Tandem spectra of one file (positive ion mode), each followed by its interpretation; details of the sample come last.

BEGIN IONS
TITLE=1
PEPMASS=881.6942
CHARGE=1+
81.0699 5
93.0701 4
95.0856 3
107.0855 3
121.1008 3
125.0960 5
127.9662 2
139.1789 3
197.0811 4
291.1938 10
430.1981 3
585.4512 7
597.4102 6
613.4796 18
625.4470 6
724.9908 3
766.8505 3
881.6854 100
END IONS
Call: By mass alone: 125.0960 C8H13O+, 107.0855 C8H11+, 95.0856 C7H11+, 93.0701 C7H9+, 81.0699 C6H9+. Elutes at 12.6 min.

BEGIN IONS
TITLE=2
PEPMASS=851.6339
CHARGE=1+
81.0702 3 C6H9+
90.9765 1
91.9023 1
93.0700 1 C7H9+
95.0856 2 C7H11+
101.0703 1
107.0857 2 C8H11+
107.8879 1
109.1013 2 C8H13+
121.1011 2
123.1169 2 C9H15+
125.0966 2 C8H13O+
135.1173 2 C10H15+
141.1277 2 C9H17O+
155.1065 2 C9H15O2+
197.1916 1
291.1928 15 C16H28NaO3+
331.2268 2 C21H31O3+
548.8195 1
583.4338 30 C35H60NaO5+
591.2137 1
597.4124 13 C35H58NaO6+
734.1939 1
851.6362 100 C51H88NaO8+ (precursor)
END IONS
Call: Tentative composition C51H88NaO8+. Elutes at 12.6 min.

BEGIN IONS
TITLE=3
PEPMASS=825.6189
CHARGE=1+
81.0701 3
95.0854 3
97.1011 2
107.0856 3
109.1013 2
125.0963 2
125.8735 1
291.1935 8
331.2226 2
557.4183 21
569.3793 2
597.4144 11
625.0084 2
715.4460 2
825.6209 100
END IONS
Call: By mass alone: 125.0963 C8H13O+, 109.1013 C8H13+, 107.0856 C8H11+, 97.1011 C7H13+, 95.0854 C7H11+, 81.0701 C6H9+. Elutes at 12.7 min.

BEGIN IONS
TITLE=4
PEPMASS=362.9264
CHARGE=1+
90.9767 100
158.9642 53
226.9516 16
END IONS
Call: Probably not a sample metabolite as such: salt cluster ion, C5H5O10Na6+. Estimated probability 0.94. Elutes at 12.6 min.

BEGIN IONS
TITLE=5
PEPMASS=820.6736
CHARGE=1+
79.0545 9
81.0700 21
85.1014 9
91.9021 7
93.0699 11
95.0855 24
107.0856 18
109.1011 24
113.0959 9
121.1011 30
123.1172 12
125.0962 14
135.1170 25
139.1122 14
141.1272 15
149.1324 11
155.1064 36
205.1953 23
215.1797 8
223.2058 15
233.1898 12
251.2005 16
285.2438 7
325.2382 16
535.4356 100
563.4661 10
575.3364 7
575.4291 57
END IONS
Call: By mass alone: 155.1064 C9H15O2+, 149.1324 C11H17+, 141.1272 C9H17O+, 139.1122 C9H15O+, 135.1170 C10H15+, 125.0962 C8H13O+, 123.1172 C9H15+, 113.0959 C7H13O+, 109.1011 C8H13+, 107.0856 C8H11+, 95.0855 C7H11+, 93.0699 C7H9+, 85.1014 C6H13+, 81.0700 C6H9+, 79.0545 C6H7+. Elutes at 12.6 min.

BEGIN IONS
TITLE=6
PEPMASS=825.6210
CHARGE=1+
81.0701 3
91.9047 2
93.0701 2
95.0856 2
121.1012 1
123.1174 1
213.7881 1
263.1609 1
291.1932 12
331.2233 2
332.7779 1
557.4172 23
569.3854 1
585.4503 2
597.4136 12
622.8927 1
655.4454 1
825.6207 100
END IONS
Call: By mass alone: 95.0856 C7H11+, 93.0701 C7H9+, 81.0701 C6H9+. Elutes at 12.6 min.

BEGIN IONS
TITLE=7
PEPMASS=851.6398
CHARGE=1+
81.0702 3 C6H9+
91.9023 2
91.9070 1
93.0701 1 C7H9+
95.0857 2 C7H11+
97.1014 2 C7H13+
111.1167 1 C8H15+
121.1017 2
125.0966 2 C8H13O+
135.1165 1 C10H15+
291.1933 15 C16H28NaO3+
331.2241 2 C19H32NaO3+
517.3591 2
583.4332 30 C35H60NaO5+
597.4155 14 C37H57O6+
851.6360 100 C51H88NaO8+ (precursor)
END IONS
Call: Tentative composition C51H88NaO8+. Elutes at 12.7 min.

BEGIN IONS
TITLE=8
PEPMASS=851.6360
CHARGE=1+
81.0701 3 C6H9+
91.9035 1
93.0700 1 C7H9+
94.0385 1
95.0855 2 C7H11+
101.0711 2
107.0855 1 C8H11+
109.1015 1 C8H13+
121.1014 2
141.1276 2 C9H17O+
155.1068 1 C9H15O2+
191.8446 1
291.1924 13 C16H28NaO3+
331.2257 2 C19H32NaO3+
344.6984 1
396.9605 1
537.2329 1
583.4329 29 C35H60NaO5+
597.4099 10
851.6364 100 C51H88NaO8+ (precursor)
END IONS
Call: Tentative composition C51H88NaO8+. Elutes at 12.6 min.

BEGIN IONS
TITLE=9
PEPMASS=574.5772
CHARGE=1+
75.0444 100 C3H7O2+
81.0701 2
83.0858 30 C6H11+
85.1014 79 C6H13+
87.0440 4
91.0391 4 C3H7O3+
91.9053 5
93.0548 26 C3H9O3+
95.0857 2
97.1013 38 C7H13+
99.1168 10 C7H15+
111.1171 22 C8H15+
113.1327 3
125.1325 10 C9H17+
127.1476 3
129.9398 2
142.9382 3
155.1799 3
169.1952 3
227.2371 6 C15H31O+
239.2739 4 C17H35+
271.2635 4
278.0665 2
287.2594 3
313.3102 9 C20H41O2+
331.3224 7
446.2968 2
END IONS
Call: Tentative composition C35H76NO4+. Estimated probability 0.51. Elutes at 12.7 min.

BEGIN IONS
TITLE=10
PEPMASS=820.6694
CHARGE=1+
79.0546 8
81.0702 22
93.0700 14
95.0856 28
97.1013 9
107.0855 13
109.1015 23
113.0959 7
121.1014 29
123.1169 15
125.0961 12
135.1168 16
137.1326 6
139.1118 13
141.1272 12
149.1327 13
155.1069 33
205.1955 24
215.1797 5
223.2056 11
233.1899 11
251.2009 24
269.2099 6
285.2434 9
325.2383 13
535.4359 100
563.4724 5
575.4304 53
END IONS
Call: By mass alone: 155.1069 C9H15O2+, 149.1327 C11H17+, 141.1272 C9H17O+, 139.1118 C9H15O+, 137.1326 C10H17+, 135.1168 C10H15+, 125.0961 C8H13O+, 123.1169 C9H15+, 113.0959 C7H13O+, 109.1015 C8H13+, 107.0855 C8H11+, 97.1013 C7H13+, 95.0856 C7H11+, 93.0700 C7H9+, 81.0702 C6H9+, 79.0546 C6H7+. Elutes at 12.6 min.

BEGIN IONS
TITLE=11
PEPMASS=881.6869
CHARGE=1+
79.0544 2 C6H7+
81.0699 3 C6H9+
88.8767 2
91.9054 5
95.0857 3 C7H11+
121.1015 3
125.0966 3 C8H13O+
135.1168 3 C10H15+
197.0820 4 C10H13O4+
220.1896 2
291.1944 10 C16H28NaO3+
319.2259 6
331.2248 3 C19H32NaO3+
353.9288 2
553.2278 3
585.4518 10 C37H61O5+
597.4140 3 C35H58NaO6+
613.4802 18 C37H66NaO5+
625.4446 8 C37H62NaO6+
881.6857 100 C53H94NaO8+ (precursor)
END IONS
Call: Tentative composition C53H94NaO8+. Elutes at 12.6 min.

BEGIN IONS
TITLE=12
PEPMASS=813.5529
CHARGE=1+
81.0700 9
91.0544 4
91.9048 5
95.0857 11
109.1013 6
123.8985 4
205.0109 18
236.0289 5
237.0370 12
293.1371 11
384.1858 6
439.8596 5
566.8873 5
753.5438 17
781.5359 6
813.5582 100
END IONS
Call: By mass alone: 109.1013 C8H13+, 95.0857 C7H11+, 91.0544 C7H7+, 81.0700 C6H9+. Commonly read as 91.0544 (benzyl or tropylium), though other structures fit. Elutes at 12.7 min.

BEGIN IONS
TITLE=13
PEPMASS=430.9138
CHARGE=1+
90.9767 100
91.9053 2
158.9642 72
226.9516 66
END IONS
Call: Probably not a sample metabolite as such: salt cluster ion, C6H6O12Na7+. Estimated probability 0.84. Elutes at 12.7 min.

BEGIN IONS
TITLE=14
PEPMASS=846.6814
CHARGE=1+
79.0544 10 C6H7+
81.0701 19 C6H9+
93.0701 13 C7H9+
95.0858 22 C7H11+
97.1012 8 C7H13+
107.0857 18 C8H11+
109.1010 21 C8H13+
121.1012 27
123.1169 15 C9H15+
125.0962 26 C8H13O+
133.1017 6 C10H13+
135.1169 17 C10H15+
139.1118 13 C9H15O+
149.1324 6 C11H17+
155.1064 5 C9H15O2+
205.1956 18 C15H25+
226.0116 4
233.1896 7 C16H25O+
251.2001 24 C16H27O2+
311.2602 5
325.2377 9 C19H33O4+
508.0005 6
526.1015 6
561.4515 100 C35H61O5+
575.4305 51 C35H59O6+
669.5862 5
END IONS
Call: Tentative composition C51H92NO8+. Elutes at 12.7 min.

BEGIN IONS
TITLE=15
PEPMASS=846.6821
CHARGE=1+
79.0543 3
81.0702 18 C6H9+
91.9027 4
93.0699 13 C7H9+
95.0855 23 C7H11+
97.1013 7 C7H13+
107.0856 11 C8H11+
109.1014 14 C8H13+
113.0963 7 C7H13O+
121.1014 19
123.1170 12 C9H15+
125.0961 33 C8H13O+
135.1166 12 C10H15+
139.1121 4
141.1272 6 C9H17O+
149.1324 6 C11H17+
155.1068 19 C9H15O2+
159.1170 4
205.1956 11 C15H25+
215.1800 7 C16H23+
223.2063 11 C15H27O+
233.1903 8 C16H25O+
251.2003 37 C16H27O2+
269.2113 6 C16H29O3+
311.2570 3
325.2350 5
561.4519 100 C35H61O5+
575.4290 46 C35H59O6+
END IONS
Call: Tentative composition C51H92NO8+. Elutes at 12.6 min.

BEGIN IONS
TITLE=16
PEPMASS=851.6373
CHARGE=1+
81.0701 3 C6H9+
91.9031 3
95.0856 2 C7H11+
95.8976 1
109.1016 2 C8H13+
121.1014 4
123.1167 2 C9H15+
125.0964 2 C8H13O+
135.8310 1
146.1722 1
262.2619 2
291.1934 14 C16H28NaO3+
316.9445 2
331.2259 3
583.4338 33 C35H60NaO5+
597.4145 12
851.6376 100 C51H88NaO8+ (precursor)
END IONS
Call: Tentative composition C51H88NaO8+. Elutes at 12.7 min.

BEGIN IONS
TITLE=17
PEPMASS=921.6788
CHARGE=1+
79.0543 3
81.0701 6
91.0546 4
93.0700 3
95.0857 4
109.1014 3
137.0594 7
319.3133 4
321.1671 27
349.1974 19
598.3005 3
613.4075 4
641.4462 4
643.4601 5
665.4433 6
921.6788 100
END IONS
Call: By mass alone: 109.1014 C8H13+, 95.0857 C7H11+, 93.0700 C7H9+, 91.0546 C7H7+, 81.0701 C6H9+, 79.0543 C6H7+. Commonly read as 91.0546 (benzyl or tropylium), though other structures fit. Elutes at 12.5 min.

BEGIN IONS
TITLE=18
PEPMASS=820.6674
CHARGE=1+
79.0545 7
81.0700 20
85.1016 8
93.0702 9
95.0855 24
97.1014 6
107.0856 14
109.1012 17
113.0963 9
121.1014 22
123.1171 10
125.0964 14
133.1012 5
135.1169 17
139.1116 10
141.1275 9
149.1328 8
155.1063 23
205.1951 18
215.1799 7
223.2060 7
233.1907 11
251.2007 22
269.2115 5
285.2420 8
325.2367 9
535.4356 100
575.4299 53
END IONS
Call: By mass alone: 149.1328 C11H17+, 141.1275 C9H17O+, 139.1116 C9H15O+, 135.1169 C10H15+, 133.1012 C10H13+, 125.0964 C8H13O+, 123.1171 C9H15+, 113.0963 C7H13O+, 109.1012 C8H13+, 107.0856 C8H11+, 97.1014 C7H13+, 95.0855 C7H11+, 93.0702 C7H9+, 85.1016 C6H13+, 81.0700 C6H9+, 79.0545 C6H7+. Elutes at 12.6 min.

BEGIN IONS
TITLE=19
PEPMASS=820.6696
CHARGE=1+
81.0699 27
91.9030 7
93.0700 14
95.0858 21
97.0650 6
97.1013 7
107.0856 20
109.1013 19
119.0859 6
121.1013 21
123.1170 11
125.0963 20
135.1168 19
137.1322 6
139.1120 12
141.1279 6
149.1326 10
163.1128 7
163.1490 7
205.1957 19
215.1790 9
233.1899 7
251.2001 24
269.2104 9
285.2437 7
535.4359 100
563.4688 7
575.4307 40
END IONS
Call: By mass alone: 149.1326 C11H17+, 141.1279 C9H17O+, 139.1120 C9H15O+, 137.1322 C10H17+, 135.1168 C10H15+, 125.0963 C8H13O+, 123.1170 C9H15+, 119.0859 C9H11+, 109.1013 C8H13+, 107.0856 C8H11+, 97.1013 C7H13+, 97.0650 C6H9O+, 95.0858 C7H11+, 93.0700 C7H9+, 81.0699 C6H9+. Elutes at 12.7 min.

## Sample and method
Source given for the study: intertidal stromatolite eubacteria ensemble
Instrument: Q Exactive
Preparation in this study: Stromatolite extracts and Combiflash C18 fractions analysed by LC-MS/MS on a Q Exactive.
Setting: intertidal pool
Data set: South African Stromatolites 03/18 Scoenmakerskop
